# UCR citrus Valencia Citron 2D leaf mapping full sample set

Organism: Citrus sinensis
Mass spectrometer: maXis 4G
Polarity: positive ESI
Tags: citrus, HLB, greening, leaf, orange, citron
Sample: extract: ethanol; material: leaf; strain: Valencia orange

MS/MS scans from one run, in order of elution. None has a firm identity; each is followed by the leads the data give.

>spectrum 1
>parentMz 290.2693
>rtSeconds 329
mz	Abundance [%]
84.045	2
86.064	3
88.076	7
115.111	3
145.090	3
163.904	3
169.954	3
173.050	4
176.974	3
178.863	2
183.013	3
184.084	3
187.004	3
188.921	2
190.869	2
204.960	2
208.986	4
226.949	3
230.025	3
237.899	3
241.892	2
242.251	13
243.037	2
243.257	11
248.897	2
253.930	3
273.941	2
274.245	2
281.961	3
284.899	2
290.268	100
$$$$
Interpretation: Ion formula probably C16H36NO3+.

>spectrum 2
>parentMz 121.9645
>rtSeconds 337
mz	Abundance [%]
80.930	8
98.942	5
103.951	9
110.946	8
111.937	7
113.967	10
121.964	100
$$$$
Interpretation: Likely inorganic or metal-containing ion. A better scan would help confirm this.

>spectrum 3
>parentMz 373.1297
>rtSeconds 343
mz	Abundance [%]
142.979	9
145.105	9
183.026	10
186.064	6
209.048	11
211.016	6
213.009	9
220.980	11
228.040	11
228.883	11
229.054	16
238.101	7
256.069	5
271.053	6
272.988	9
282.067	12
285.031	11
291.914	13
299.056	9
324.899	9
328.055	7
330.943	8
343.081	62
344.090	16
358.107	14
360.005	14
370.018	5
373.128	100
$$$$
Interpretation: [M+H]+ of C20H20O7; a weak lead is Tangeritin, COc1ccc(-c2cc(=O)c3c(OC)c(OC)c(OC)c(OC)c3o2)cc1 or something close to it.

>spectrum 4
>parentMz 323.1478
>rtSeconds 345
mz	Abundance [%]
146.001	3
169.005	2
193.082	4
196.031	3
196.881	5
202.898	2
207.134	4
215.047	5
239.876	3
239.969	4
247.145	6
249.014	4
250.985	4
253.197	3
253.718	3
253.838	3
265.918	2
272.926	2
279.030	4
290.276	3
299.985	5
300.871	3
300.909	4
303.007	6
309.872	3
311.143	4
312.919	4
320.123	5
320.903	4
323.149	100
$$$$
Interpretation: Ion formula probably C15H24NaO6+. Another ion of the same compound would help confirm this.

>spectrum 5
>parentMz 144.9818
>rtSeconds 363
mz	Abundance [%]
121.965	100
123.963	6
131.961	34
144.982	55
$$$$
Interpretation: Likely inorganic or metal-containing ion.

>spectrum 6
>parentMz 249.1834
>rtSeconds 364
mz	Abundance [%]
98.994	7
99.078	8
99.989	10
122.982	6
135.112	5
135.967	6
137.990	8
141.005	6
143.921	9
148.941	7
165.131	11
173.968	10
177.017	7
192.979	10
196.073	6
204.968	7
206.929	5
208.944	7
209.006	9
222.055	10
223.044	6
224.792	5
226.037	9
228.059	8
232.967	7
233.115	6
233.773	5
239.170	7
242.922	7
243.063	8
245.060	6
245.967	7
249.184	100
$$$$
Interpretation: Ion formula probably C16H25O2+. This spectrum alone may not be enough to confirm it.

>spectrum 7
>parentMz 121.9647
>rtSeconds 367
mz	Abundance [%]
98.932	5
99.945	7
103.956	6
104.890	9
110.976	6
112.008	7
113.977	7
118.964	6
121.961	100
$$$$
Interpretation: Likely inorganic or metal-containing ion. A better scan would help confirm this.

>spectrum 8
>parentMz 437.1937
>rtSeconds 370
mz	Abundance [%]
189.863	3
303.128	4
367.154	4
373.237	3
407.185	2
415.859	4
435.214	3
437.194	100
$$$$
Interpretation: The ion is C24H30NaO6+. Another ion of the same compound would help confirm this.

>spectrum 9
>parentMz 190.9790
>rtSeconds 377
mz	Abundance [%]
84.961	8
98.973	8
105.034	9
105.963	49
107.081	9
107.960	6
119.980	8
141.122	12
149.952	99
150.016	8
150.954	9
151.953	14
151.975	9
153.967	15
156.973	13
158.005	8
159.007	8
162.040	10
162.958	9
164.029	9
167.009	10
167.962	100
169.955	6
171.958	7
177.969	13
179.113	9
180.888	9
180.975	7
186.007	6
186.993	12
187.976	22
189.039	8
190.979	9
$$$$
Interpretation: Likely inorganic or metal-containing ion. A better scan would help confirm this.

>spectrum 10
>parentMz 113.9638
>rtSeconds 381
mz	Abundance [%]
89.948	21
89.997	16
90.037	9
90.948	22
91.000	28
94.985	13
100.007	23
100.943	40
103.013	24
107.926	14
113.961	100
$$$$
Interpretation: Likely inorganic or metal-containing ion. A better scan would help confirm this.

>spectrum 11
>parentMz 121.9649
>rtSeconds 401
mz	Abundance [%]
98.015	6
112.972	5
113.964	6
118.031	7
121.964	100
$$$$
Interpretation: Likely inorganic or metal-containing ion. A better scan would help confirm this.

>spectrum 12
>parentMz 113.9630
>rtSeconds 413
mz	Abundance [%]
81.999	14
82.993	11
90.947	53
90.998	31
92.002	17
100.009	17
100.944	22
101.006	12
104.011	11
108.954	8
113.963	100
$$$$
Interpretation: Likely inorganic or metal-containing ion. A better scan would help confirm this.

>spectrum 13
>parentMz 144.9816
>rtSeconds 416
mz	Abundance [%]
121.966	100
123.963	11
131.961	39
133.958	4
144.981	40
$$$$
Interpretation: Likely inorganic or metal-containing ion.

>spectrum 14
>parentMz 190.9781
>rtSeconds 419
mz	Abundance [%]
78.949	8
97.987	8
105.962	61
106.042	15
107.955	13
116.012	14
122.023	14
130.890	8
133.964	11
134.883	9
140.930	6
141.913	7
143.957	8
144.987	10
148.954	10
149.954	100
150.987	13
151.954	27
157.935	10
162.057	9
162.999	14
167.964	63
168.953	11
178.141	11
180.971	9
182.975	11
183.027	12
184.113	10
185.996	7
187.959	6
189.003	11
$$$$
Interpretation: Likely inorganic or metal-containing ion. A better scan would help confirm this.

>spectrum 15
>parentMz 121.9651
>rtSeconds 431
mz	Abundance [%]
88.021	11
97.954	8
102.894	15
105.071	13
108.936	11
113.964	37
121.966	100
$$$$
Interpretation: Likely inorganic or metal-containing ion. A better scan would help confirm this.
